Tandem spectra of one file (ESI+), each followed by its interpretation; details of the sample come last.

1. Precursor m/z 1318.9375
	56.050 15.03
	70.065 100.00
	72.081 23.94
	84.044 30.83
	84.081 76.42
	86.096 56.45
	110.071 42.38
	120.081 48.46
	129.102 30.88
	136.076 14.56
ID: Fragments with one fitting formula: 136.076 C8H10NO+, 129.102 C6H13N2O+, 120.081 C8H10N+, 110.071 C5H8N3+, 86.096 C5H12N+, 84.081 C5H10N+, 84.044 C4H6NO+, 72.081 C4H10N+, 70.065 C4H8N+, 56.050 C3H6N+. Often a marker: 120.081 (phenylalanine immonium), 110.071 (histidine immonium), 86.096 (leucine or isoleucine immonium); isomers are possible. RT 337 s.

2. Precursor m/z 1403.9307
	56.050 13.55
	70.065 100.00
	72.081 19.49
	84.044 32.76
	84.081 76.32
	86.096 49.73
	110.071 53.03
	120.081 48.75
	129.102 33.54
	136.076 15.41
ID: Fragments with one fitting formula: 136.076 C8H10NO+, 129.102 C6H13N2O+, 120.081 C8H10N+, 110.071 C5H8N3+, 86.096 C5H12N+, 84.081 C5H10N+, 84.044 C4H6NO+, 72.081 C4H10N+, 70.065 C4H8N+, 56.050 C3H6N+. Often a marker: 136.076 (tyrosine immonium), 120.081 (phenylalanine immonium), 110.071 (histidine immonium); isomers are possible. RT 337 s.

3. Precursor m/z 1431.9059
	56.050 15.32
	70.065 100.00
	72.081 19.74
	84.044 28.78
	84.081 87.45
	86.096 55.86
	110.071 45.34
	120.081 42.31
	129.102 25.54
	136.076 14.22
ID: Fragments with one fitting formula: 136.076 C8H10NO+, 129.102 C6H13N2O+, 120.081 C8H10N+, 110.071 C5H8N3+, 86.096 C5H12N+, 84.081 C5H10N+, 84.044 C4H6NO+, 72.081 C4H10N+, 70.065 C4H8N+, 56.050 C3H6N+. Often a marker: 120.081 (phenylalanine immonium), 110.071 (histidine immonium), 86.096 (leucine or isoleucine immonium); isomers are possible. RT 338 s.

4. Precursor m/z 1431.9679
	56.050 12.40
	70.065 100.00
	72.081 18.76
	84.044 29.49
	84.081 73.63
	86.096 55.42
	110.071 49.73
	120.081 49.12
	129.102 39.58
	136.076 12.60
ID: Fragments with one fitting formula: 129.102 C6H13N2O+, 120.081 C8H10N+, 110.071 C5H8N3+, 86.096 C5H12N+, 84.081 C5H10N+, 84.044 C4H6NO+, 72.081 C4H10N+, 70.065 C4H8N+, 56.050 C3H6N+. Often a marker: 120.081 (phenylalanine immonium), 110.071 (histidine immonium), 86.096 (leucine or isoleucine immonium); isomers are possible. RT 338 s.

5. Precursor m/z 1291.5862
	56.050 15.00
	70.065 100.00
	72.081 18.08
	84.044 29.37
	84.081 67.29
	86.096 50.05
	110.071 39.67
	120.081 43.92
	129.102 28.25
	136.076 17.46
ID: Fragments with one fitting formula: 129.102 C6H13N2O+, 120.081 C8H10N+, 110.071 C5H8N3+, 86.096 C5H12N+, 84.081 C5H10N+, 84.044 C4H6NO+, 72.081 C4H10N+, 70.065 C4H8N+, 56.050 C3H6N+. Often a marker: 120.081 (phenylalanine immonium), 110.071 (histidine immonium), 86.096 (leucine or isoleucine immonium); isomers are possible. RT 339 s.

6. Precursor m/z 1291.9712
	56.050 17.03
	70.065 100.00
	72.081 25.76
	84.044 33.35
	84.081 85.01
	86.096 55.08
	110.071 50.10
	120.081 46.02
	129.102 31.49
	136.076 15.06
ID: Fragments with one fitting formula: 136.076 C8H10NO+, 129.102 C6H13N2O+, 120.081 C8H10N+, 110.071 C5H8N3+, 86.096 C5H12N+, 84.081 C5H10N+, 84.044 C4H6NO+, 72.081 C4H10N+, 70.065 C4H8N+, 56.050 C3H6N+. Often a marker: 136.076 (tyrosine immonium), 120.081 (phenylalanine immonium), 110.071 (histidine immonium); isomers are possible. RT 339 s.

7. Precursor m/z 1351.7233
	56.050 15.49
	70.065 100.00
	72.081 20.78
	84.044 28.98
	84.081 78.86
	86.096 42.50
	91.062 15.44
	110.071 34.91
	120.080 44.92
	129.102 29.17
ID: Fragments with one fitting formula: 129.102 C6H13N2O+, 120.080 C8H10N+, 110.071 C5H8N3+, 86.096 C5H12N+, 84.081 C5H10N+, 84.044 C4H6NO+, 72.081 C4H10N+, 70.065 C4H8N+, 56.050 C3H6N+. Often a marker: 120.080 (phenylalanine immonium), 110.071 (histidine immonium), 86.096 (leucine or isoleucine immonium); isomers are possible. RT 339 s.

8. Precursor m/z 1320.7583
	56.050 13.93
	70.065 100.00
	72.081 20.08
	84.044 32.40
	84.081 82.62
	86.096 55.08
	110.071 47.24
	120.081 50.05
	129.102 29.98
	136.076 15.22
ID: Fragments with one fitting formula: 136.076 C8H10NO+, 129.102 C6H13N2O+, 120.081 C8H10N+, 110.071 C5H8N3+, 86.096 C5H12N+, 84.081 C5H10N+, 84.044 C4H6NO+, 72.081 C4H10N+, 70.065 C4H8N+, 56.050 C3H6N+. Often a marker: 136.076 (tyrosine immonium), 120.081 (phenylalanine immonium), 110.071 (histidine immonium); isomers are possible. RT 339 s.

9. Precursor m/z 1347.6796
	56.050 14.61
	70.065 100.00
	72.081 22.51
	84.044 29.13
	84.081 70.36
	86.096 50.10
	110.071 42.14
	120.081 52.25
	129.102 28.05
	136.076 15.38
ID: Fragments with one fitting formula: 136.076 C8H10NO+, 129.102 C6H13N2O+, 120.081 C8H10N+, 110.071 C5H8N3+, 86.096 C5H12N+, 84.081 C5H10N+, 84.044 C4H6NO+, 72.081 C4H10N+, 70.065 C4H8N+, 56.050 C3H6N+. Often a marker: 136.076 (tyrosine immonium), 120.081 (phenylalanine immonium), 110.071 (histidine immonium); isomers are possible. RT 339 s.

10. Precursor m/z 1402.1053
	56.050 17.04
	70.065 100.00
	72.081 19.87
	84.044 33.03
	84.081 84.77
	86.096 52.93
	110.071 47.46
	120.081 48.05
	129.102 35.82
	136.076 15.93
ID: Fragments with one fitting formula: 136.076 C8H10NO+, 129.102 C6H13N2O+, 120.081 C8H10N+, 110.071 C5H8N3+, 86.096 C5H12N+, 84.081 C5H10N+, 84.044 C4H6NO+, 72.081 C4H10N+, 70.065 C4H8N+, 56.050 C3H6N+. Often a marker: 136.076 (tyrosine immonium), 120.081 (phenylalanine immonium), 110.071 (histidine immonium); isomers are possible. RT 339 s.

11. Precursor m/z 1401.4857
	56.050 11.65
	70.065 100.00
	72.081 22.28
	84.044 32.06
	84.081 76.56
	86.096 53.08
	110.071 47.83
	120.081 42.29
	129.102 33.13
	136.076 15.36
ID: Fragments with one fitting formula: 136.076 C8H10NO+, 129.102 C6H13N2O+, 120.081 C8H10N+, 110.071 C5H8N3+, 86.096 C5H12N+, 84.081 C5H10N+, 84.044 C4H6NO+, 72.081 C4H10N+, 70.065 C4H8N+, 56.050 C3H6N+. Often a marker: 136.076 (tyrosine immonium), 120.081 (phenylalanine immonium), 110.071 (histidine immonium); isomers are possible. RT 340 s.

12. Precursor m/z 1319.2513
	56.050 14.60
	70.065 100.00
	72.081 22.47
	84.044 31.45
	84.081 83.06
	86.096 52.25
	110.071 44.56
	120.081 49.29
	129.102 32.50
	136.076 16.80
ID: Fragments with one fitting formula: 136.076 C8H10NO+, 129.102 C6H13N2O+, 120.081 C8H10N+, 110.071 C5H8N3+, 86.096 C5H12N+, 84.081 C5H10N+, 84.044 C4H6NO+, 72.081 C4H10N+, 70.065 C4H8N+, 56.050 C3H6N+. Often a marker: 136.076 (tyrosine immonium), 120.081 (phenylalanine immonium), 110.071 (histidine immonium); isomers are possible. RT 340 s.

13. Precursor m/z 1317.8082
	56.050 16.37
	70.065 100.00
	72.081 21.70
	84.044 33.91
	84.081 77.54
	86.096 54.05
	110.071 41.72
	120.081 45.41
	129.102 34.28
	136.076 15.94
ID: Fragments with one fitting formula: 136.076 C8H10NO+, 129.102 C6H13N2O+, 120.081 C8H10N+, 110.071 C5H8N3+, 86.096 C5H12N+, 84.081 C5H10N+, 84.044 C4H6NO+, 72.081 C4H10N+, 70.065 C4H8N+, 56.050 C3H6N+. Often a marker: 136.076 (tyrosine immonium), 120.081 (phenylalanine immonium), 110.071 (histidine immonium); isomers are possible. RT 340 s.

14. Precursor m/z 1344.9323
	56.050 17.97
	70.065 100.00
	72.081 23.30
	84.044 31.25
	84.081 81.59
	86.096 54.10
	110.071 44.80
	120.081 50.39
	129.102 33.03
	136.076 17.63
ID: Fragments with one fitting formula: 136.076 C8H10NO+, 129.102 C6H13N2O+, 120.081 C8H10N+, 110.071 C5H8N3+, 86.096 C5H12N+, 84.081 C5H10N+, 84.044 C4H6NO+, 72.081 C4H10N+, 70.065 C4H8N+, 56.050 C3H6N+. Often a marker: 136.076 (tyrosine immonium), 120.081 (phenylalanine immonium), 110.071 (histidine immonium); isomers are possible. RT 341 s.

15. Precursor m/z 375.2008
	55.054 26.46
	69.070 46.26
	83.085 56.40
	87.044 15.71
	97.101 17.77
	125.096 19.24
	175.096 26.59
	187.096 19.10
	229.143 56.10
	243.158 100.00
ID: C18H31O8+; most likely C18H30O8 as [M+H]+. No structure assigned. (p = 0.84). RT 341 s.
Annotated peaks: 55.054 C4H7+ | 69.070 C5H9+ | 83.085 C6H11+ | 87.044 C4H7O2+ | 97.101 C7H13+ | 125.096 C8H13O+ | 175.096 C8H15O4+ | 187.096 C9H15O4+ | 229.143 C12H21O4+ | 243.158 C13H23O4+

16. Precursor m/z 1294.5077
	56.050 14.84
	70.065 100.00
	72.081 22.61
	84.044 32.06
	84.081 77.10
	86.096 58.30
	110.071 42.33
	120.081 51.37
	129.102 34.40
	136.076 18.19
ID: Fragments with one fitting formula: 136.076 C8H10NO+, 129.102 C6H13N2O+, 120.081 C8H10N+, 110.071 C5H8N3+, 86.096 C5H12N+, 84.081 C5H10N+, 84.044 C4H6NO+, 72.081 C4H10N+, 70.065 C4H8N+, 56.050 C3H6N+. Often a marker: 136.076 (tyrosine immonium), 120.081 (phenylalanine immonium), 110.071 (histidine immonium); isomers are possible. RT 341 s.

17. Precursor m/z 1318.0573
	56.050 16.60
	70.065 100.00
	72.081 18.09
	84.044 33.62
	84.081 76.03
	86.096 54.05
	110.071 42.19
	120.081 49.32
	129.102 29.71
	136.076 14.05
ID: Fragments with one fitting formula: 136.076 C8H10NO+, 129.102 C6H13N2O+, 120.081 C8H10N+, 110.071 C5H8N3+, 86.096 C5H12N+, 84.081 C5H10N+, 84.044 C4H6NO+, 72.081 C4H10N+, 70.065 C4H8N+, 56.050 C3H6N+. Often a marker: 120.081 (phenylalanine immonium), 110.071 (histidine immonium), 86.096 (leucine or isoleucine immonium); isomers are possible. RT 342 s.

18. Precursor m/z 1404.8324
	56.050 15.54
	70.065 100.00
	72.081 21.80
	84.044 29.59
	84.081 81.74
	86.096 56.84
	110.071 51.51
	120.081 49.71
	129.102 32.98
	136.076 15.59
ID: Fragments with one fitting formula: 136.076 C8H10NO+, 129.102 C6H13N2O+, 120.081 C8H10N+, 110.071 C5H8N3+, 86.096 C5H12N+, 84.081 C5H10N+, 84.044 C4H6NO+, 72.081 C4H10N+, 70.065 C4H8N+, 56.050 C3H6N+. Often a marker: 136.076 (tyrosine immonium), 120.081 (phenylalanine immonium), 110.071 (histidine immonium); isomers are possible. RT 342 s.

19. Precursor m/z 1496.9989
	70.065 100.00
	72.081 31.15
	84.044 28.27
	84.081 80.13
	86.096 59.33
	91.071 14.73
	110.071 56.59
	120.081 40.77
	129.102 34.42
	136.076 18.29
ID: Fragments with one fitting formula: 136.076 C8H10NO+, 129.102 C6H13N2O+, 120.081 C8H10N+, 110.071 C5H8N3+, 86.096 C5H12N+, 84.081 C5H10N+, 84.044 C4H6NO+, 72.081 C4H10N+, 70.065 C4H8N+. Often a marker: 136.076 (tyrosine immonium), 120.081 (phenylalanine immonium), 110.071 (histidine immonium); isomers are possible. RT 343 s.

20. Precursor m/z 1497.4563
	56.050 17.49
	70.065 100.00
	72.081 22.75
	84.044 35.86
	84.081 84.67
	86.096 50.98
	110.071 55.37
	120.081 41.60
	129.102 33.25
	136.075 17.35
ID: Fragments with one fitting formula: 136.075 C8H10NO+, 129.102 C6H13N2O+, 120.081 C8H10N+, 110.071 C5H8N3+, 86.096 C5H12N+, 84.081 C5H10N+, 84.044 C4H6NO+, 72.081 C4H10N+, 70.065 C4H8N+, 56.050 C3H6N+. Often a marker: 136.075 (tyrosine immonium), 120.081 (phenylalanine immonium), 110.071 (histidine immonium); isomers are possible. RT 343 s.

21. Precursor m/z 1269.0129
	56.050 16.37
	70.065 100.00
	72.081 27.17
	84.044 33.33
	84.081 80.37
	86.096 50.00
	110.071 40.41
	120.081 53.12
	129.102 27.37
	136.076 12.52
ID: Fragments with one fitting formula: 136.076 C8H10NO+, 129.102 C6H13N2O+, 120.081 C8H10N+, 110.071 C5H8N3+, 86.096 C5H12N+, 84.081 C5H10N+, 84.044 C4H6NO+, 72.081 C4H10N+, 70.065 C4H8N+, 56.050 C3H6N+. Often a marker: 120.081 (phenylalanine immonium), 110.071 (histidine immonium), 86.096 (leucine or isoleucine immonium); isomers are possible. RT 343 s.

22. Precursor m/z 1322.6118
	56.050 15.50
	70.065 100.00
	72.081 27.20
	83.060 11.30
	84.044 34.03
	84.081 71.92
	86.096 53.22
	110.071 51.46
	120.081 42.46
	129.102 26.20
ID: Fragments with one fitting formula: 129.102 C6H13N2O+, 120.081 C8H10N+, 110.071 C5H8N3+, 86.096 C5H12N+, 84.081 C5H10N+, 84.044 C4H6NO+, 83.060 C4H7N2+, 72.081 C4H10N+, 70.065 C4H8N+, 56.050 C3H6N+. Often a marker: 120.081 (phenylalanine immonium), 110.071 (histidine immonium), 86.096 (leucine or isoleucine immonium); isomers are possible. RT 343 s.

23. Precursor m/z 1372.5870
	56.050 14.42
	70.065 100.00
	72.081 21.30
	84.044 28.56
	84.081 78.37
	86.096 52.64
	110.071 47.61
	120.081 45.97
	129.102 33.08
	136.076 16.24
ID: Fragments with one fitting formula: 136.076 C8H10NO+, 129.102 C6H13N2O+, 120.081 C8H10N+, 110.071 C5H8N3+, 86.096 C5H12N+, 84.081 C5H10N+, 84.044 C4H6NO+, 72.081 C4H10N+, 70.065 C4H8N+, 56.050 C3H6N+. Often a marker: 136.076 (tyrosine immonium), 120.081 (phenylalanine immonium), 110.071 (histidine immonium); isomers are possible. RT 344 s.

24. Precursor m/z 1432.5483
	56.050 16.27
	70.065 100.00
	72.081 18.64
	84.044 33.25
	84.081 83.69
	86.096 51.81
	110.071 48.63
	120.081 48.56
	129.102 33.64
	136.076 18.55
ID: Fragments with one fitting formula: 136.076 C8H10NO+, 129.102 C6H13N2O+, 120.081 C8H10N+, 110.071 C5H8N3+, 86.096 C5H12N+, 84.081 C5H10N+, 84.044 C4H6NO+, 72.081 C4H10N+, 70.065 C4H8N+, 56.050 C3H6N+. Often a marker: 136.076 (tyrosine immonium), 120.081 (phenylalanine immonium), 110.071 (histidine immonium); isomers are possible. RT 344 s.

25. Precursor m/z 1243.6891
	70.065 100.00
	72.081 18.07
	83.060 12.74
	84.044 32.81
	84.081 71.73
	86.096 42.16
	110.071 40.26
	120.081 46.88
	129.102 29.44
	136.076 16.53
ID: Fragments with one fitting formula: 136.076 C8H10NO+, 129.102 C6H13N2O+, 120.081 C8H10N+, 110.071 C5H8N3+, 86.096 C5H12N+, 84.081 C5H10N+, 84.044 C4H6NO+, 83.060 C4H7N2+, 72.081 C4H10N+, 70.065 C4H8N+. Often a marker: 136.076 (tyrosine immonium), 120.081 (phenylalanine immonium), 110.071 (histidine immonium); isomers are possible. RT 345 s.

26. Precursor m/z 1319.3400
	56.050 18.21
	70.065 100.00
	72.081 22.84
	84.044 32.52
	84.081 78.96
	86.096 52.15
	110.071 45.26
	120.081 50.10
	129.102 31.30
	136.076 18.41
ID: Fragments with one fitting formula: 136.076 C8H10NO+, 129.102 C6H13N2O+, 120.081 C8H10N+, 110.071 C5H8N3+, 86.096 C5H12N+, 84.081 C5H10N+, 84.044 C4H6NO+, 72.081 C4H10N+, 70.065 C4H8N+, 56.050 C3H6N+. Often a marker: 136.076 (tyrosine immonium), 120.081 (phenylalanine immonium), 110.071 (histidine immonium); isomers are possible. RT 345 s.

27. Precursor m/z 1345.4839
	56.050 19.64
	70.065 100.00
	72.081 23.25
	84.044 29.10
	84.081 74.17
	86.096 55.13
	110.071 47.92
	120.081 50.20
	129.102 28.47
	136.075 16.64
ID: Fragments with one fitting formula: 136.075 C8H10NO+, 129.102 C6H13N2O+, 120.081 C8H10N+, 110.071 C5H8N3+, 86.096 C5H12N+, 84.081 C5H10N+, 84.044 C4H6NO+, 72.081 C4H10N+, 70.065 C4H8N+, 56.050 C3H6N+. Often a marker: 136.075 (tyrosine immonium), 120.081 (phenylalanine immonium), 110.071 (histidine immonium); isomers are possible. RT 345 s.

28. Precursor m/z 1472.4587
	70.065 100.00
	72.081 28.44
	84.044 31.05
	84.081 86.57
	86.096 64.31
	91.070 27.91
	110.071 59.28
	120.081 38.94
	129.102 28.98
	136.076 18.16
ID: Fragments with one fitting formula: 136.076 C8H10NO+, 129.102 C6H13N2O+, 120.081 C8H10N+, 110.071 C5H8N3+, 86.096 C5H12N+, 84.081 C5H10N+, 84.044 C4H6NO+, 72.081 C4H10N+, 70.065 C4H8N+. Often a marker: 136.076 (tyrosine immonium), 120.081 (phenylalanine immonium), 110.071 (histidine immonium); isomers are possible. RT 345 s.

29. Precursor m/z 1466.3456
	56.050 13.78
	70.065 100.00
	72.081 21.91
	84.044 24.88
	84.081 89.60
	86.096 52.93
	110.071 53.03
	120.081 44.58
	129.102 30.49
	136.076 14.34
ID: Fragments with one fitting formula: 136.076 C8H10NO+, 129.102 C6H13N2O+, 120.081 C8H10N+, 110.071 C5H8N3+, 86.096 C5H12N+, 84.081 C5H10N+, 84.044 C4H6NO+, 72.081 C4H10N+, 70.065 C4H8N+, 56.050 C3H6N+. Often a marker: 120.081 (phenylalanine immonium), 110.071 (histidine immonium), 86.096 (leucine or isoleucine immonium); isomers are possible. RT 346 s.

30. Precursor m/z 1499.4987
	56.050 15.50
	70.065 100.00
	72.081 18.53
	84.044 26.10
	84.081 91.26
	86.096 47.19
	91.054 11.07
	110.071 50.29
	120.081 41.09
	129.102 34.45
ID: Fragments with one fitting formula: 129.102 C6H13N2O+, 120.081 C8H10N+, 110.071 C5H8N3+, 91.054 C7H7+, 86.096 C5H12N+, 84.081 C5H10N+, 84.044 C4H6NO+, 72.081 C4H10N+, 70.065 C4H8N+, 56.050 C3H6N+. Often a marker: 120.081 (phenylalanine immonium), 110.071 (histidine immonium), 86.096 (leucine or isoleucine immonium); isomers are possible. RT 347 s.

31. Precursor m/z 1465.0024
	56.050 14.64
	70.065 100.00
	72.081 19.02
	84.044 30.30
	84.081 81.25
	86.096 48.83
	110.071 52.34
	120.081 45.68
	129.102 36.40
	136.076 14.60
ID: Fragments with one fitting formula: 136.076 C8H10NO+, 129.102 C6H13N2O+, 120.081 C8H10N+, 110.071 C5H8N3+, 86.096 C5H12N+, 84.081 C5H10N+, 84.044 C4H6NO+, 72.081 C4H10N+, 70.065 C4H8N+, 56.050 C3H6N+. Often a marker: 120.081 (phenylalanine immonium), 110.071 (histidine immonium), 86.096 (leucine or isoleucine immonium); isomers are possible. RT 347 s.

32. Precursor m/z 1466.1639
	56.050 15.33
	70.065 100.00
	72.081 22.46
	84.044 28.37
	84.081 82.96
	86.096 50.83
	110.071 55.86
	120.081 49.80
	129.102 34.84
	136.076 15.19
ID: Fragments with one fitting formula: 136.076 C8H10NO+, 129.102 C6H13N2O+, 120.081 C8H10N+, 110.071 C5H8N3+, 86.096 C5H12N+, 84.081 C5H10N+, 84.044 C4H6NO+, 72.081 C4H10N+, 70.065 C4H8N+, 56.050 C3H6N+. Often a marker: 136.076 (tyrosine immonium), 120.081 (phenylalanine immonium), 110.071 (histidine immonium); isomers are possible. RT 347 s.

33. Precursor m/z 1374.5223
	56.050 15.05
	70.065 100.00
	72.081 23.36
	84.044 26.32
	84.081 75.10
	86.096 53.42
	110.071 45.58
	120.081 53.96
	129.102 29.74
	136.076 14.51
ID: Fragments with one fitting formula: 136.076 C8H10NO+, 129.102 C6H13N2O+, 120.081 C8H10N+, 110.071 C5H8N3+, 86.096 C5H12N+, 84.081 C5H10N+, 84.044 C4H6NO+, 72.081 C4H10N+, 70.065 C4H8N+, 56.050 C3H6N+. Often a marker: 120.081 (phenylalanine immonium), 110.071 (histidine immonium), 86.096 (leucine or isoleucine immonium); isomers are possible. RT 347 s.

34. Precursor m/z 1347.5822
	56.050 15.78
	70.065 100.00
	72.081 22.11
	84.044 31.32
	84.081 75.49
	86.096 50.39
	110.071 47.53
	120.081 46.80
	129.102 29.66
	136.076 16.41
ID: Fragments with one fitting formula: 136.076 C8H10NO+, 129.102 C6H13N2O+, 120.081 C8H10N+, 110.071 C5H8N3+, 86.096 C5H12N+, 84.081 C5H10N+, 84.044 C4H6NO+, 72.081 C4H10N+, 70.065 C4H8N+, 56.050 C3H6N+. Often a marker: 136.076 (tyrosine immonium), 120.081 (phenylalanine immonium), 110.071 (histidine immonium); isomers are possible. RT 348 s.

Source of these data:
Sample origin: Mus musculus
Mass spectrometer: Q Exactive
Material: blood serum
Extract: 70% methanol
Dataset: BAAT knockout mouse metabolome
Accession: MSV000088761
